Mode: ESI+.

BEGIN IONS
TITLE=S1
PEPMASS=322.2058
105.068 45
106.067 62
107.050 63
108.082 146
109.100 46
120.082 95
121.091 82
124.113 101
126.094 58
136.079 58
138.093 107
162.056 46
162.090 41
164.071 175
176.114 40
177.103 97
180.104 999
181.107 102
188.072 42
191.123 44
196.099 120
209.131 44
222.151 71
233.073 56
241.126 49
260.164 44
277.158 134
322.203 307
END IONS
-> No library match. Formula: undetermined. Fragments with one fitting formula: 124.113 C8H14N+, 120.082 C8H10N+. tR 4.4 min.

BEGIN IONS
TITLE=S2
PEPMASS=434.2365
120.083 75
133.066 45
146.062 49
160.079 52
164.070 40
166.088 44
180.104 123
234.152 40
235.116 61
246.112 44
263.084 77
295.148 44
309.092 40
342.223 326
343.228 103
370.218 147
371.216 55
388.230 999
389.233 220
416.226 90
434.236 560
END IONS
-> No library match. Formula: undetermined. Neutral losses: CH2O2 to 388.230, CH2O2 + H2O to 370.218. tR 4.8 min.

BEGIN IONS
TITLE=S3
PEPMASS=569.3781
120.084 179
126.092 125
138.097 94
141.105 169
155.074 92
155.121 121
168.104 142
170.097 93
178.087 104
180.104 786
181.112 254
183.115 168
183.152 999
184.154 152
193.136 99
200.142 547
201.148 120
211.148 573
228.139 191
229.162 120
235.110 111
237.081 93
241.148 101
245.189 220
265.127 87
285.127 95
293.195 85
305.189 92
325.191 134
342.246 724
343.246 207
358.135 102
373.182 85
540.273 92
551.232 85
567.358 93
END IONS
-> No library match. Formula: undetermined. Fragments with one fitting formula: 170.097 C12H12N+, 126.092 C7H12NO+. tR 4.8 min.

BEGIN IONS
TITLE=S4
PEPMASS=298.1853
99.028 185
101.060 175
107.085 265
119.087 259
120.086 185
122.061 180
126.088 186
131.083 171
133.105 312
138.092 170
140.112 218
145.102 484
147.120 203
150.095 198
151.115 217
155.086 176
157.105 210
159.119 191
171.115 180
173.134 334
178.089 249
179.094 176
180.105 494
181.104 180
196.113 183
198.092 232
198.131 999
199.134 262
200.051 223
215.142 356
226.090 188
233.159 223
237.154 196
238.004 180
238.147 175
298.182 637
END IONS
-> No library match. Ranked ion formulas (unconfirmed): C16H28NO2S+ (score 0.24, explains 73%). Fragments with one fitting formula: 138.092 C8H12NO+, 122.061 C7H8NO+, 107.085 C8H11+. tR 4.8 min.

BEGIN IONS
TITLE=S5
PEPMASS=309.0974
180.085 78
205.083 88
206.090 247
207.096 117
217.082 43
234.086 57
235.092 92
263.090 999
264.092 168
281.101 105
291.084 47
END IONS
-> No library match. Formula: undetermined. Neutral losses: CO to 281.101, CH2O2 to 263.090. tR 5.2 min.

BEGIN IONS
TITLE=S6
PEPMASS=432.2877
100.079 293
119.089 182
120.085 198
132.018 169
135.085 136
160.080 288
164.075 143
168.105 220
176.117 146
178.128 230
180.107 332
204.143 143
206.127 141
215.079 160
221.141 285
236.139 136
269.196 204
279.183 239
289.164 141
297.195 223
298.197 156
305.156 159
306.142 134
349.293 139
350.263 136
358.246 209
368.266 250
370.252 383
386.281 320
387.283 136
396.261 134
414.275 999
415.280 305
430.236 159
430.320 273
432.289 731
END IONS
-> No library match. Formula: undetermined. Neutral losses: H2O to 414.275, CH2O2 to 386.281. tR 5.2 min.

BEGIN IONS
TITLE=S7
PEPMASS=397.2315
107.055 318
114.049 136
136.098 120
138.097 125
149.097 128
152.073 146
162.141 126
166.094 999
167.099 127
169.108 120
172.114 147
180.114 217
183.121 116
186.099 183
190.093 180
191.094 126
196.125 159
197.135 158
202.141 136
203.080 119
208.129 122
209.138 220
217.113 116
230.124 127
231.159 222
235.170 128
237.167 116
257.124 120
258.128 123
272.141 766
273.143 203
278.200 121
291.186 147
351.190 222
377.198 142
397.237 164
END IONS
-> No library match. Formula: undetermined. Neutral losses: C2H6O to 351.190. Fragments with one fitting formula: 149.097 C10H13O+. tR 5.3 min.

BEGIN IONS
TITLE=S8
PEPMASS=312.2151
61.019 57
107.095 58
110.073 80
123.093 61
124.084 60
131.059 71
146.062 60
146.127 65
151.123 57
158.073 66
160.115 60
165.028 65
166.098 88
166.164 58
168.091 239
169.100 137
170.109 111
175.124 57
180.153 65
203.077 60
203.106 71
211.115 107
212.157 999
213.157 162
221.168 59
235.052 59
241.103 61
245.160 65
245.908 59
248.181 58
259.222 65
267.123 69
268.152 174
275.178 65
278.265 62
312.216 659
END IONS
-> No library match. Ranked ion formulas (unconfirmed): C17H30NO4+ (score 0.26, explains 48%). Fragments with one fitting formula: 151.123 C9H15N2+. tR 5.4 min.

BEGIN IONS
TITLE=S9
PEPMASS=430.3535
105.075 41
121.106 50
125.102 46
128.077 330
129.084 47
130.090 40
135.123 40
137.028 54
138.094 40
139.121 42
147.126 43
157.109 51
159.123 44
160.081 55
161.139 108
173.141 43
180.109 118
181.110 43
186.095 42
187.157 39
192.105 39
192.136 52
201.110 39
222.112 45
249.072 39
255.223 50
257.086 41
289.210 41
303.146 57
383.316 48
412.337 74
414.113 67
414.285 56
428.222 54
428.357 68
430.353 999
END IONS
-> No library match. Formula: undetermined. Fragments with one fitting formula: 161.139 C6H17N4O+, 159.123 C6H15N4O+. tR 5.4 min.

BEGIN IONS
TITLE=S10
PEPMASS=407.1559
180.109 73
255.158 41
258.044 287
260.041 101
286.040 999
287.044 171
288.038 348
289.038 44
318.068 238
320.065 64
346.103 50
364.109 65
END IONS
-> Likely metal adduct ion. Confidence 0.51. tR 5.4 min.

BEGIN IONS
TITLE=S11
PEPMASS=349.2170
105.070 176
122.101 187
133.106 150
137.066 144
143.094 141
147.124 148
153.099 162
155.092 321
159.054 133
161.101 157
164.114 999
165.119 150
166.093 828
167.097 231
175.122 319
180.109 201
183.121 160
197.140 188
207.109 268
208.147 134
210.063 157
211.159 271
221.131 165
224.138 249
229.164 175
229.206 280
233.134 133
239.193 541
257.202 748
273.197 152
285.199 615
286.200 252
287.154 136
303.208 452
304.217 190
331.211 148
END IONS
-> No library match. Formula: undetermined. Neutral losses: CH2O2 + H2O to 285.199. Fragments with one fitting formula: 147.124 C5H15N4O+, 105.070 C8H9+. tR 5.5 min.

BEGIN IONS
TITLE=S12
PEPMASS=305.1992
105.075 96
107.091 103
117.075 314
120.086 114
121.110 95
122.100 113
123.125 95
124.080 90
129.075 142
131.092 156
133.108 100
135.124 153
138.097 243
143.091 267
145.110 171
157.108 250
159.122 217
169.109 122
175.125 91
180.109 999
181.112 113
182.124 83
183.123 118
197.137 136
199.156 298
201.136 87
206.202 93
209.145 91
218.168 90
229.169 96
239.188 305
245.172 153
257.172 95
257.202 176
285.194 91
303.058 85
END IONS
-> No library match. Formula: undetermined. Fragments with one fitting formula: 159.122 C6H15N4O+, 143.091 C5H11N4O+. tR 5.5 min.

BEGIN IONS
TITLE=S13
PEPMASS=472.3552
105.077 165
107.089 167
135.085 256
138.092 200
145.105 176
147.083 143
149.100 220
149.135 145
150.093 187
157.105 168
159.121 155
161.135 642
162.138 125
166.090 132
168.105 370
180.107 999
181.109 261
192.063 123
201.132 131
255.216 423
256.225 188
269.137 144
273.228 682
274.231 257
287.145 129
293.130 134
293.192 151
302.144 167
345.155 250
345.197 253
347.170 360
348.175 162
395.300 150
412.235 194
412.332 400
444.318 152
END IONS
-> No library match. Formula: undetermined. Neutral losses: C2H4O2 to 412.332. Fragments with one fitting formula: 138.092 C8H12NO+. tR 5.9 min.

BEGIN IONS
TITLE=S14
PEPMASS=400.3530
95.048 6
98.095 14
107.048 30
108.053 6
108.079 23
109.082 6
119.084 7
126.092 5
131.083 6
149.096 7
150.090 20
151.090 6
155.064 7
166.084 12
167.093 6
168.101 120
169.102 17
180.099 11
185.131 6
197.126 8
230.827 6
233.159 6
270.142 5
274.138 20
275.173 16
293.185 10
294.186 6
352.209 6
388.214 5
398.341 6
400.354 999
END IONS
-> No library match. Ranked ion formulas (unconfirmed): C22H46N3O3+ (score 0.10, explains 62%). Fragments with one fitting formula: 98.095 C6H12N+. tR 6.5 min.

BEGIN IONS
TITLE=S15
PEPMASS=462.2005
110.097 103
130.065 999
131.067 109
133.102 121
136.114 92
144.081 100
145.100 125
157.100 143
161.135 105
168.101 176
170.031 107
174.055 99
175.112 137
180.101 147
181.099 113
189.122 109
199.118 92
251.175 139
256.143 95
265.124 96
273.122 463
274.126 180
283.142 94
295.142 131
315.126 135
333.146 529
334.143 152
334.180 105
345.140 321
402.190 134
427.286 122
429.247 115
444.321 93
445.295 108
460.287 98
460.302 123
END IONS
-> Composition C26H28N3O5+; not identified further. This scan alone may not settle the call. Confidence 0.92. tR 6.6 min.
Peaks: 345.140: C25H17N2+ (CH11NO5 lost) | 334.180: C22H24NO2+ (C4H4N2O3 lost) | 334.143: C21H20NO3+ (C5H8N2O2 lost) | 295.142: C18H19N2O2+ (C8H9NO3 lost) | 283.142: C17H19N2O2+ (C9H9NO3 lost) | 273.122: C15H17N2O3+ (C11H11NO2 lost) | 265.124: C18H17O2+ (C8H11N3O3 lost) | 256.143: C15H18N3O+ | 189.122: C8H17N2O3+ | 180.101: C10H14NO2+ | 175.112: C12H15O+ | 174.055: C10H8NO2+ | 168.101: C9H14NO2+ | 157.100: C12H13+ | 145.100: C11H13+ | 144.081: C10H10N+ | 133.102: C10H13+ | 130.065: C9H8N+ | 110.097: C7H12N+

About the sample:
Organisms in the study include: Homo sapiens, Rattus norvegicus
Instrument: maXis
Preparation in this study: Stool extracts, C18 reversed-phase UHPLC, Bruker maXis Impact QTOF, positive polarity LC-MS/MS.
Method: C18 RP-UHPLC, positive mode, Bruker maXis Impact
Material: stool
Title: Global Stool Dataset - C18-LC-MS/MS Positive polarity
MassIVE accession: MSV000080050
